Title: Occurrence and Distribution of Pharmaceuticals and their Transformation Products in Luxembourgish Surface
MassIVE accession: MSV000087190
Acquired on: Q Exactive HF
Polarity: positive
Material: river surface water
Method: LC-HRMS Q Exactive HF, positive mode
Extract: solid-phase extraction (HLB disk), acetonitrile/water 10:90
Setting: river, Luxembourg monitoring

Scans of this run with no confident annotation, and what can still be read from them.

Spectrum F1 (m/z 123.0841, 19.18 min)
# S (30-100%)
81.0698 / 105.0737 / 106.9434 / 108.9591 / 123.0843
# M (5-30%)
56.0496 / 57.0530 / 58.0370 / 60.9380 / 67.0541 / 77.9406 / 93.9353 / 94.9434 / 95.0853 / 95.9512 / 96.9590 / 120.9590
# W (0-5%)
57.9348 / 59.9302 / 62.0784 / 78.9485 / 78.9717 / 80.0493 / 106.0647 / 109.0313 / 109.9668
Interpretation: Reads as inorganic or metal-containing ion. This scan alone may not settle the call. Estimated probability 0.78.

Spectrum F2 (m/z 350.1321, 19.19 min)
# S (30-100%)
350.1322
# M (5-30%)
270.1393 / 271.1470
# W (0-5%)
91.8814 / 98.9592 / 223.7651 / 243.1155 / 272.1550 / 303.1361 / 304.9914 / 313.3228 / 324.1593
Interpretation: Ion C17H21FN3O2S+, likely [M+H]+ of C17H20FN3O2S; structure open. Estimated probability 0.73.
Fragment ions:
  243.1155 = C11H19N2O2S+
  270.1393 = C16H17FN3+ loss of CH4O2S
  271.1470 = C16H18FN3+•
  272.1550 = C16H19FN3+ loss of CH2O2S
  350.1322 = precursor
Possible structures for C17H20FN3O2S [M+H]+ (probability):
  C=Cc1c(-c2ccc(F)cc2)nc(N(C)S(C)(=O)=O)nc1C(C)C, p=27%
  not listed, p=73%

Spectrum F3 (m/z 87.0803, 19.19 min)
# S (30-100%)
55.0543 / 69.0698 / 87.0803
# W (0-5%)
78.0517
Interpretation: Ion C5H11O+, likely [M+H]+ of C5H10O; structure open. Estimated probability 0.88.
Fragment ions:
  55.0543 = C4H7+ loss of CH4O
  69.0698 = C5H9+ loss of H2O
  87.0803 = precursor
Possible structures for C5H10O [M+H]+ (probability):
  3-Pentanone, CCC(=O)CC, p=37%
  Pentanal, CCCCC=O, p=10%
  Isovaleraldehyde, CC(C)CC=O, p=10%
  2-methylbutanal, CCC(C)C=O, p=6%
  not listed, p=37%

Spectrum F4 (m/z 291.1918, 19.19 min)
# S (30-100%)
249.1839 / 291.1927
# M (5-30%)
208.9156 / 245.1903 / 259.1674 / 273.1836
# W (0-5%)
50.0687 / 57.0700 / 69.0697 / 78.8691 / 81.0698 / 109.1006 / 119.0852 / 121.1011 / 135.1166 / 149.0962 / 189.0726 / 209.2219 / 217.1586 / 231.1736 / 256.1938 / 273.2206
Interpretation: Best ion formula, uncertain: C16H28NaO3+. This scan alone may not settle the call. Estimated probability 0.67.
Fragment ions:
  57.0700 = C4H9+
  69.0697 = C5H9+
  81.0698 = C6H9+
  109.1006 = C8H13+
  119.0852 = C9H11+
  121.1011 = C9H13+
  135.1166 = C10H15+
  149.0962 = C10H13O+
  217.1586 = C15H21O+ loss of CH7NaO2
  231.1736 = C16H23O+ loss of H5NaO2
  249.1839 = C16H25O2+ loss of H3NaO
  259.1674 = C15H24NaO2+ loss of CH4O
  291.1927 = precursor

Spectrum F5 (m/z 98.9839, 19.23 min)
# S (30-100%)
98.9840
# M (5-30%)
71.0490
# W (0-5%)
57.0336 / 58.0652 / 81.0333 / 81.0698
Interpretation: No confident match or formula.

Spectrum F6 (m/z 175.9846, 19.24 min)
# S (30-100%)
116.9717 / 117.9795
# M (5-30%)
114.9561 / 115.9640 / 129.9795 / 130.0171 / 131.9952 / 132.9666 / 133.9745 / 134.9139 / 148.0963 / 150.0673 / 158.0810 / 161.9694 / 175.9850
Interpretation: Reads as inorganic or metal-containing ion. Estimated probability 0.80.

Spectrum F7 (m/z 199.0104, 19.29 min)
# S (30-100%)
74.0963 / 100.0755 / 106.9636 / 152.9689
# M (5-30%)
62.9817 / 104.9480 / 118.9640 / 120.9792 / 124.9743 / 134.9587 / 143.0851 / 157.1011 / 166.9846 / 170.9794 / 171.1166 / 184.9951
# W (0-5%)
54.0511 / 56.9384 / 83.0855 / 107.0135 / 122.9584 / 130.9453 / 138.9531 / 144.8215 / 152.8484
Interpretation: Reads as inorganic or metal-containing ion. Estimated probability 0.80.

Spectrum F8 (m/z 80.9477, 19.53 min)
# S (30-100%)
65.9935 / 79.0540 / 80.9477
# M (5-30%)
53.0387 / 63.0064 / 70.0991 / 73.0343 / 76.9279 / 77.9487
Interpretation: No confident match or formula.

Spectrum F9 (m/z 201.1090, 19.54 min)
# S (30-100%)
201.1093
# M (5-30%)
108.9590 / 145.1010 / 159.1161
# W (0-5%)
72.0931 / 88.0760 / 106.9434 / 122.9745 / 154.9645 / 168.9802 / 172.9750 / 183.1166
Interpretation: Reads as inorganic or metal-containing ion. Estimated probability 0.80.

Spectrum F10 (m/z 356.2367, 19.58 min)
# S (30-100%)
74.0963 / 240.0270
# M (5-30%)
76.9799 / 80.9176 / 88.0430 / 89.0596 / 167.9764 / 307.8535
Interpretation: Low-mass fragments fit 89.0596 C4H9O2+, 74.0963 C4H12N+. Often a marker: 89.0596 (polyethylene glycol unit); isomers are possible.

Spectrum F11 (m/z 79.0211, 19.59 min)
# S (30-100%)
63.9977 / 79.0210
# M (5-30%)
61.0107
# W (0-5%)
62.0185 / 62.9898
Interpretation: Best structure, with high confidence: Dimethyl sulfoxide, C[S+](C)[O-] (C2H6OS, [M+H]+). Estimated probability 0.90.
Fragment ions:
  61.0107 = C2H5S+ loss of H2O
  79.0210 = precursor
Possible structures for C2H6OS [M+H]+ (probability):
  Dimethyl sulfoxide, C[S+](C)[O-], p=90%
  not listed, p=10%

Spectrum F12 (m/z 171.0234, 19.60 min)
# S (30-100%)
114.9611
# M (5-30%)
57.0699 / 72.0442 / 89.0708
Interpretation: Precursor loses C4H8 to 114.9611. Candidate ion formulas, none certain: C4H12O3PS+ (score 0.51, explains 55%). If right, neutral C4H11O3PS, [M+H]+. Under C4H12O3PS+: peaks explained: 114.9611 H4O3PS+, 57.0699 C4H9+.

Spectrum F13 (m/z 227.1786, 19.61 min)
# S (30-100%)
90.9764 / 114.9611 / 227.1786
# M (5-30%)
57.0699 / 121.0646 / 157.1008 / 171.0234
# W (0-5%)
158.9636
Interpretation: Composition C17H23+; not identified further. This scan alone may not settle the call. Much of the strong signal is not assigned to this ion.

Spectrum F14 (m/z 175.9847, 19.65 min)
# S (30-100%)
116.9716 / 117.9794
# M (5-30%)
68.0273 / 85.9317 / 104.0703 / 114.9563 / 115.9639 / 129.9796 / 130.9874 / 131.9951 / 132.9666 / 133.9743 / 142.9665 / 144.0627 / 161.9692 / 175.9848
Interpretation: Reads as inorganic or metal-containing ion. Estimated probability 0.80.

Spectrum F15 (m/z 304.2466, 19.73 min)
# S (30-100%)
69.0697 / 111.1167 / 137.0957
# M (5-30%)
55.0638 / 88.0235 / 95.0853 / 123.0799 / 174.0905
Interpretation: Likely 2,2,4-Trimethyl-1,3-pentadienol diisobutyrate, CC(C)C(=O)OCC(C)(C)C(OC(=O)C(C)C)C(C)C (C16H30O4, [M+NH4]+). This scan alone may not settle the call. Estimated probability 0.82.
Fragment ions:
  69.0697 = C5H9+
  95.0853 = C7H11+
  111.1167 = C8H15+
  123.0799 = C8H11O+
  137.0957 = C9H13O+
Possible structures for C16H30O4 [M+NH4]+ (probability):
  2,2,4-Trimethyl-1,3-pentadienol diisobutyrate, CC(C)C(=O)OCC(C)(C)C(OC(=O)C(C)C)C(C)C, p=82%
  not listed, p=18%

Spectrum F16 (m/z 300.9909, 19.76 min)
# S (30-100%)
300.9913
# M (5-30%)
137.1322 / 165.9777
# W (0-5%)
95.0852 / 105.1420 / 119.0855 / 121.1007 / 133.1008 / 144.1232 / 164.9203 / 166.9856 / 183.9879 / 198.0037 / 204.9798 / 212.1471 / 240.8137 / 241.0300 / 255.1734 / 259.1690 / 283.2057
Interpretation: Composition C14H9N2S3+; not identified further. This scan alone may not settle the call.

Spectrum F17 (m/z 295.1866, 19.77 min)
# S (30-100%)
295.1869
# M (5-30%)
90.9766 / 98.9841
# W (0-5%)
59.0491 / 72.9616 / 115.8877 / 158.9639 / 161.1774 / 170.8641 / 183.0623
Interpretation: Best ion formula, uncertain: C15H28NaO4+. This ion alone may not settle the call.

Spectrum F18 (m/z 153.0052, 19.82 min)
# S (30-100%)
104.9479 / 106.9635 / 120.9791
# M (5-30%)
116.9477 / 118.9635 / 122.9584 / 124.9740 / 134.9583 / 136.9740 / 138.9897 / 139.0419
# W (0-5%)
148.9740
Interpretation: Reads as inorganic or metal-containing ion. Estimated probability 0.80.

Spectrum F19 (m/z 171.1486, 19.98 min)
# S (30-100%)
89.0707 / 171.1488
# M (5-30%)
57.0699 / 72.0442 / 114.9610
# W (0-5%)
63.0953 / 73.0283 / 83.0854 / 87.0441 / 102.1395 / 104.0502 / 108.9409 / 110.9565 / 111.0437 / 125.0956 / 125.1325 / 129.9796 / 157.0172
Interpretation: Ion C9H19N2O+, likely [M+H]+ of C9H18N2O; structure open. This scan alone may not settle the call. Estimated probability 0.92.
Fragment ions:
  57.0699 = C4H9+
  72.0442 = C3H6NO+ loss of C6H13N
  83.0854 = C6H11+ loss of C3H8N2O
  89.0707 = C3H9N2O+ loss of C6H10
  171.1488 = precursor
Possible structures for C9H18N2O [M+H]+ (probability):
  3-Cyclohexyl-1,1-dimethylurea, CN(C)C(=O)NC1CCCCC1, p=29%
  not listed, p=71%
